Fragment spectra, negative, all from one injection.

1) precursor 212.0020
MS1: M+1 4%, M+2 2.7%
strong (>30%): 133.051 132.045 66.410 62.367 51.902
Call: Tentative composition C8H6NO4S-. A better scan would help confirm this. Much of the strong signal is not assigned to this ion. It comes off at 5.5 min. Energy setting: 15.

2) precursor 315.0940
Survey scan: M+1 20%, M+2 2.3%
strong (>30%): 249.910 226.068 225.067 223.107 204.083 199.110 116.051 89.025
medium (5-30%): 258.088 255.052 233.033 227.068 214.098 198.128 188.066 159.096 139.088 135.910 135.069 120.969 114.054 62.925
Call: Unassigned. It comes off at 4.3 min. Energy setting: 15.

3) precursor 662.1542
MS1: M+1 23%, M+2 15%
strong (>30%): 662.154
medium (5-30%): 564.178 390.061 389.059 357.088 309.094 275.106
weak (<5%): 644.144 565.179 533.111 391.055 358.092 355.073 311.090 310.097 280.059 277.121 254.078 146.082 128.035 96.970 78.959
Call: Precursor loses H2O to 644.144, H3PO4 to 564.178. It comes off at 4.5 min. Energy setting: 15.

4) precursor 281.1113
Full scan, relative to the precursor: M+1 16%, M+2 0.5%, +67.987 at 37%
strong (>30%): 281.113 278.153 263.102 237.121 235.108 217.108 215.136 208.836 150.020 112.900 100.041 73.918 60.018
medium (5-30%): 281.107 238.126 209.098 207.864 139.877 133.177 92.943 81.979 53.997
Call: Composition C11H18N2NaO5-; not identified further. This ion alone may not settle the call. Much of the strong signal is not assigned to this ion. It comes off at 5.0 min. Energy setting: 15.

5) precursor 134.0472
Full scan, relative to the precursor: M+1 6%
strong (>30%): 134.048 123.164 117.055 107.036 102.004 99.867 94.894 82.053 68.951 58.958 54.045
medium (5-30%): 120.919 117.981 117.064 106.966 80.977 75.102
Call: Tentative composition C5H4N5-. Possibly formed in the source. Much of the strong signal is not assigned to this ion. It comes off at 5.2 min. Energy setting: 15.

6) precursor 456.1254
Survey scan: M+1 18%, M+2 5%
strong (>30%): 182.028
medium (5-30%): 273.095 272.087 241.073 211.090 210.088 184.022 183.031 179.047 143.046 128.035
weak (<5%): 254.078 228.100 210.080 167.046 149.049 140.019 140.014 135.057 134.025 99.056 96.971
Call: Formula candidates: C19H26N3O6S2- 0.13. It comes off at 4.5 min. Energy setting: 15.

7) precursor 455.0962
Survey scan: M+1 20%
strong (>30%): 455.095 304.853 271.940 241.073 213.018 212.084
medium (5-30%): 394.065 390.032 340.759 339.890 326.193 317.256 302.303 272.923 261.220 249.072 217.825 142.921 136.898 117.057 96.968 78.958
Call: Tentatively flavin mononucleotide, Cc1cc2nc3c(O)nc(=O)nc-3n(CC(O)C(O)C(O)COP(=O)(O)O)c2cc1C (C17H21N4O9P, [M-H]-). It comes off at 4.9 min. Energy setting: 15.

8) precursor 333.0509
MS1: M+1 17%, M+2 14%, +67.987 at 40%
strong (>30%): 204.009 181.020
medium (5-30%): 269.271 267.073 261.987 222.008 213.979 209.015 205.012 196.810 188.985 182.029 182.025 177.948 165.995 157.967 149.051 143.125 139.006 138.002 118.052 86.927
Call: Precursor loses C5H7NO3 to 204.009. It comes off at 5.4 min. Energy setting: 15.

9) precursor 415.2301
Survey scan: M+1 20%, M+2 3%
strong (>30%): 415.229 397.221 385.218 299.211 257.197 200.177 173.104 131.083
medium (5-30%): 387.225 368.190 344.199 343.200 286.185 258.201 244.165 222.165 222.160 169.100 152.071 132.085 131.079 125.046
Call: Precursor loses H2O to 397.221. It comes off at 4.5 min. Energy setting: 15.

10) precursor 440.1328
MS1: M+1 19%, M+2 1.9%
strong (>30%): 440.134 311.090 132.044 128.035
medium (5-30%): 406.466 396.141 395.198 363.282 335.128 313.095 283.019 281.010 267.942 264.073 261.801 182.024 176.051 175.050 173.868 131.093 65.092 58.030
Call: Tentatively folic acid, Nc1nc(=O)c2nc(CNc3ccc(C(=O)NC(CCC(=O)O)C(=O)O)cc3)cnc2[nH]1 (C19H19N7O6, [M-H]-). It comes off at 5.6 min. Energy setting: 15.

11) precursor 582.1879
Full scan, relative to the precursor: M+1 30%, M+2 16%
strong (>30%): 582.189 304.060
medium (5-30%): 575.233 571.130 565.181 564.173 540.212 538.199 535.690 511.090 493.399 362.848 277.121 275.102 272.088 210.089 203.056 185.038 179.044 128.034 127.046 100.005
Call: Precursor loses CO2 to 538.199. It comes off at 5.3 min. Energy setting: 15.

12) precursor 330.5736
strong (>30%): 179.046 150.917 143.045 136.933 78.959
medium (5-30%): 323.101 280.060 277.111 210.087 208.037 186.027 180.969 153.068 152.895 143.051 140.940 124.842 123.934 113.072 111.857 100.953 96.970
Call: Reads as multiply charged ion. This ion alone may not settle the call. (p = 0.90). It comes off at 4.5 min. Energy setting: 15.

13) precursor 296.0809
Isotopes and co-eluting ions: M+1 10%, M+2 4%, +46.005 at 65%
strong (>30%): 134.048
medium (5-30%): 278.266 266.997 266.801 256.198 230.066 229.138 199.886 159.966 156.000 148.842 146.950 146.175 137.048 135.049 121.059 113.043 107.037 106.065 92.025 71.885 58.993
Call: [M-H]- of C11H15N5O3S; probably 5'-methylthioadenosine, CSCC1OC(n2cnc3c(N)ncnc32)C(O)C1O or a near isomer. (p = 0.79). It comes off at 5.2 min. Energy setting: 15.
Chance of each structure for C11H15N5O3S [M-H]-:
  5'-methylthioadenosine, CSCC1OC(n2cnc3c(N)ncnc32)C(O)C1O, p=24%
  CSC1C(O)C(CO)OC1n1cnc2c(N)ncnc21, p=10%
  CC1(n2cnc3c(N)ncnc32)OC(CO)C(O)C1S, p=7%
  2-(6-aminopurin-9-yl)-5-(2-sulfanylethyl)oxolane-3,4-diol, Nc1ncnc2c1ncn2C1OC(CCS)C(O)C1O, p=4%
  something else, p=55%
Peak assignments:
  m/z 92.025 C4H2N3-
  m/z 106.065 C7H8N-
  m/z 107.037 C4H3N4-
  m/z 113.043 C6H9S-
  m/z 134.048 C5H4N5-
  m/z 137.048 C5H5N4O-

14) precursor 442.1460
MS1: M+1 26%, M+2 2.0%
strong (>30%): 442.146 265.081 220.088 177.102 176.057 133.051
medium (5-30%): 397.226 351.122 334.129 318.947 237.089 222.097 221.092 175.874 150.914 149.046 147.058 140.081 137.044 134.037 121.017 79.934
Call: Tentative composition C19H20N7O6-. (p = 0.85). It comes off at 5.5 min. Energy setting: 15.
Chance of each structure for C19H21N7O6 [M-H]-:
  Dihydrofolic acid, Nc1nc(=O)c2c([nH]1)NCC(CNc1ccc(C(=O)NC(CCC(=O)O)C(=O)O)cc1)=N2, p=60%
  N=C1N=C(O)C2=NC(CNc3ccc(C(=O)NC(CCC(=O)O)C(=O)O)cc3)CNC2=N1, p=13%
  something else, p=27%
Peak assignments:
  m/z 121.017 C4HN4O-
  m/z 134.037 C6H4N3O-
  m/z 149.046 C5H9O5-
  m/z 220.088 C14H10N3-
  m/z 265.081 C10H11N5O4-•
  m/z 351.122 C17H15N6O3- loss of C2H5NO3
  m/z 442.146 C19H20N7O6- precursor

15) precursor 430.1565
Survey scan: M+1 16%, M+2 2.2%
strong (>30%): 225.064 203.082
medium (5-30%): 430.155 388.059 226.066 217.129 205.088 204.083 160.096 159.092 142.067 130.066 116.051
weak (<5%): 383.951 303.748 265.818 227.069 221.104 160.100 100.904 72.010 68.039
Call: Not annotated. It comes off at 4.3 min. Energy setting: 15.

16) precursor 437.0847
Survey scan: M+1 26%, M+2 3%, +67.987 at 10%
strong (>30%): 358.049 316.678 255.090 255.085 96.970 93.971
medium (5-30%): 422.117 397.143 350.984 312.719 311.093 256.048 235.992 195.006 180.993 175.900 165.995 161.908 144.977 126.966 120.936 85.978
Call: [M-H]- of C17H19N4O8P, probably Cc1cc2nc3c(O)nc(=O)nc-3n(CC(O)C(O)C3COP(=O)(O)O3)c2cc1C. It comes off at 5.6 min. Energy setting: 15.

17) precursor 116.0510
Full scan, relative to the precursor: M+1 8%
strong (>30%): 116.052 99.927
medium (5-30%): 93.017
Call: Composition C8H6N-; not identified further. Possibly formed in the source. Much of the strong signal is not assigned to this ion. It comes off at 4.3 min. Energy setting: 15.

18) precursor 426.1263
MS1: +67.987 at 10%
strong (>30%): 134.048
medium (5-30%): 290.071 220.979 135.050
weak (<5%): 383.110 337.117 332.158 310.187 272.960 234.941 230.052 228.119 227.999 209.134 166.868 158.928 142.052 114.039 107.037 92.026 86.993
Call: Ion C16H21N6O6S-, likely [M-H]- of C16H22N6O6S; structure open. What was isolated is the M+1 isotope of that ion. (p = 0.71). It comes off at 4.6 min. Energy setting: 15.

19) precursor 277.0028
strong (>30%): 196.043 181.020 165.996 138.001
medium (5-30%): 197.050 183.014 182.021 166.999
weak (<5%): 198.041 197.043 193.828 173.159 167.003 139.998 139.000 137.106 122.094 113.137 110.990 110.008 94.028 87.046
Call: Ion C9H10NO5S2-, likely [M-H]- of C9H11NO5S2; structure open. What was isolated is the M+1 isotope of that ion. (p = 0.84). It comes off at 5.6 min. Energy setting: 15.

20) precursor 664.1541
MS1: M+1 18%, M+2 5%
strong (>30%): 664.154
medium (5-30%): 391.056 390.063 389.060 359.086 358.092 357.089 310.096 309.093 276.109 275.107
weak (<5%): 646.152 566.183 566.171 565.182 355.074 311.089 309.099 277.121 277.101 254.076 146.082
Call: Precursor loses H3PO4 to 566.183. It comes off at 4.5 min. Energy setting: 15.

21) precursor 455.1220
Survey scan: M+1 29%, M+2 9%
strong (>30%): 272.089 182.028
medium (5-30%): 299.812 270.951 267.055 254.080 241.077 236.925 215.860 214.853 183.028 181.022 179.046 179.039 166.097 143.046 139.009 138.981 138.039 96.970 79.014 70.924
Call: Tentative composition C18H23N4O8S-. (p = 0.57). It comes off at 4.4 min. Energy setting: 15.
Peak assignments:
  m/z 138.039 C7H8NS-
  m/z 139.009 C4H3N4S-
  m/z 143.046 C5H7N2O3-
  m/z 179.046 C8H7N2O3-
  m/z 182.028 C8H8NO2S-
  m/z 183.028 C12H7S-
  m/z 272.089 C10H14N3O6-

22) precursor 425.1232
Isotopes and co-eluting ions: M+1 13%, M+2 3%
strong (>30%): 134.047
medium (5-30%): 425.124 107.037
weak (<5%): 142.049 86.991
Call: Ion C16H21N6O6S-, likely [M-H]- of C16H22N6O6S; structure open. (p = 0.76). It comes off at 4.6 min. Energy setting: 15.
Chance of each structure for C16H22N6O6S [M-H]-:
  CC(=O)NC(CCSCC1OC(n2cnc3c(N)ncnc32)C(O)C1O)C(=O)O (in silico), p=10%
  something else, p=90%
Peak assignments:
  m/z 107.037 C4H3N4-
  m/z 425.124 C16H21N6O6S- precursor

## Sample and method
Mass spectrometer: Waters SYNAPT G2-S
